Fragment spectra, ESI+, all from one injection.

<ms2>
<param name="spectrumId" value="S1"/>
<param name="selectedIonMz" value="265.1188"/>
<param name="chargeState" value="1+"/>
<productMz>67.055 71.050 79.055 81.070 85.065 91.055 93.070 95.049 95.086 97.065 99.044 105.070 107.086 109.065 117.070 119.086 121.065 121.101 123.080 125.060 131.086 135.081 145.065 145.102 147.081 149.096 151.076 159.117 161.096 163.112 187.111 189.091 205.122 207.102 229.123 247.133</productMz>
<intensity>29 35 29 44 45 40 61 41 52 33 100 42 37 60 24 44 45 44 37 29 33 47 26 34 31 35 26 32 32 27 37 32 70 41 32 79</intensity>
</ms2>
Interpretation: Ion formula C13H17N2O4+; adduct and structure open. A better scan would help confirm this. Retention time: 2.4 min.

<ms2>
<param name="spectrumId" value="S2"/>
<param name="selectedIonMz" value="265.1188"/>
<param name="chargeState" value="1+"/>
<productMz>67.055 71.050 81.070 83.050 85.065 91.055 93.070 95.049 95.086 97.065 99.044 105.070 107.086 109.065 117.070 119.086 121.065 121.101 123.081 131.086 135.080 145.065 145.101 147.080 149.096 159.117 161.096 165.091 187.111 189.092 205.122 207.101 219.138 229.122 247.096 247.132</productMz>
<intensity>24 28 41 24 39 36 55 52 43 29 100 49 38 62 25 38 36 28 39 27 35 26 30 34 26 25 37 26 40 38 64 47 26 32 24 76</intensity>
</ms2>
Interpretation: Ion formula C13H17N2O4+; adduct and structure open. A better scan would help confirm this. Retention time: 2.4 min.

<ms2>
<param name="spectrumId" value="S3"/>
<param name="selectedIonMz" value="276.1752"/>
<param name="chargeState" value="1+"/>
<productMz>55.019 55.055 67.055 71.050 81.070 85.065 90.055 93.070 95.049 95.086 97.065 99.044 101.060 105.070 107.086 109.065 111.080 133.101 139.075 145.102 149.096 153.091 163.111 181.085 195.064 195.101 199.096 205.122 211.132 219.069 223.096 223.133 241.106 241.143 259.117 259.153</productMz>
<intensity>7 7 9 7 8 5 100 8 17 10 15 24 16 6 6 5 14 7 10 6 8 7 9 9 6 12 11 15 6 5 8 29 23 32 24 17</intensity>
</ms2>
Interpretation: Small ions: 111.080 C7H11O+, 101.060 C5H9O2+, 99.044 C5H7O2+, 97.065 C6H9O+, 95.086 C7H11+, 93.070 C7H9+, 90.055 C3H8NO2+, 67.055 C5H7+. No formula scored well. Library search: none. Retention time: 2.4 min.

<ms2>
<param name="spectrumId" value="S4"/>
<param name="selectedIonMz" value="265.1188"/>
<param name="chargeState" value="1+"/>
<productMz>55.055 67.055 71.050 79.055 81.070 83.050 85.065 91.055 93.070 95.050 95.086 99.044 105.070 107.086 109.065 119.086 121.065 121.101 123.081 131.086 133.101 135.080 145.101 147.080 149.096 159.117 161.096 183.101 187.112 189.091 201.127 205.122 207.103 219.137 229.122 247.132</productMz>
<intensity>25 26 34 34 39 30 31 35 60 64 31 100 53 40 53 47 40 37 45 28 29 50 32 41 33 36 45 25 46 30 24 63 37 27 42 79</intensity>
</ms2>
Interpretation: Ion formula C13H17N2O4+; adduct and structure open. A better scan would help confirm this. Retention time: 2.4 min.

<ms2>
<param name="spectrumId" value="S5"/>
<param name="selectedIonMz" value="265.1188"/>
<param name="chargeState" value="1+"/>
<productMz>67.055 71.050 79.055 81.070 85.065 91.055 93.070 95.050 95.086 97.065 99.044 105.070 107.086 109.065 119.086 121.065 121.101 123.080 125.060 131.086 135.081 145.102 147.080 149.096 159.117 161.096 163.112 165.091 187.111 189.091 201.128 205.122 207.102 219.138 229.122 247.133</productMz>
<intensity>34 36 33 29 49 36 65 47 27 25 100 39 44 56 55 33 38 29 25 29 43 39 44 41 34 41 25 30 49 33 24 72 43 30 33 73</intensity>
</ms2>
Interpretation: Ion formula C13H17N2O4+; adduct and structure open. A better scan would help confirm this. Retention time: 2.5 min.

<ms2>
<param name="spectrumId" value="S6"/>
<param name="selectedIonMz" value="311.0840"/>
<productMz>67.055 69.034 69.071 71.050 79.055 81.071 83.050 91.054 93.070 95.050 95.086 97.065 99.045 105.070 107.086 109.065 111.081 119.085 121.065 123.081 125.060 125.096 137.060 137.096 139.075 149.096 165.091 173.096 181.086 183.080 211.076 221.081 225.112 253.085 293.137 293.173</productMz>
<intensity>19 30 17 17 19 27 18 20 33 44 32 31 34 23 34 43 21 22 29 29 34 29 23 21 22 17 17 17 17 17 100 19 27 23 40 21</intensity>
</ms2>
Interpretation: Probably not a sample metabolite as such: calcium adduct ion, CaC16H17NO3+. A better scan would help confirm this. Retention time: 2.5 min.

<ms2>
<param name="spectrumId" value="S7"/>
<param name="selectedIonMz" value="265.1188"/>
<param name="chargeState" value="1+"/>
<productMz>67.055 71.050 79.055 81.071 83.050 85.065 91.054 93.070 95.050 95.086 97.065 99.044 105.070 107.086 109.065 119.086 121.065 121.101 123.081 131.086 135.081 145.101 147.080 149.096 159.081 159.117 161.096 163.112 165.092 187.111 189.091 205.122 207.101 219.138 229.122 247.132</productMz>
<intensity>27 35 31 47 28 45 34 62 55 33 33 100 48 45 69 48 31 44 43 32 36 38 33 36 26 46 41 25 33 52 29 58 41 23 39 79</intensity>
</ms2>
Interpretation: Ion formula C13H17N2O4+; adduct and structure open. A better scan would help confirm this. Retention time: 2.5 min.

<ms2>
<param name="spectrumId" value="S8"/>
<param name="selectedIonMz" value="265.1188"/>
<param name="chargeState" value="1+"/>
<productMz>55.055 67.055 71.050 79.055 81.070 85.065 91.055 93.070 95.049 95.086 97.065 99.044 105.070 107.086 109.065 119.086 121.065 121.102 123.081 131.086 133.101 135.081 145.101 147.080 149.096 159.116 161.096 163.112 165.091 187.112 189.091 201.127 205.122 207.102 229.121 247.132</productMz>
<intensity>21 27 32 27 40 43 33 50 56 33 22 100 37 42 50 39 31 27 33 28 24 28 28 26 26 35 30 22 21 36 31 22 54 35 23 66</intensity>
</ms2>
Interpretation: Ion formula C13H17N2O4+; adduct and structure open. A better scan would help confirm this. Retention time: 2.5 min.

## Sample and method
Source given for the study: chemicals
Acquired on: Q Exactive Plus
Preparation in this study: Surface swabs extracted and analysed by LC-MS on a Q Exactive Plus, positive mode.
Run details: setting: microwave door; material: surface swab; method: positive mode, Q Exactive Plus
Data set: 06242021-swab-project- -run-by
Keywords: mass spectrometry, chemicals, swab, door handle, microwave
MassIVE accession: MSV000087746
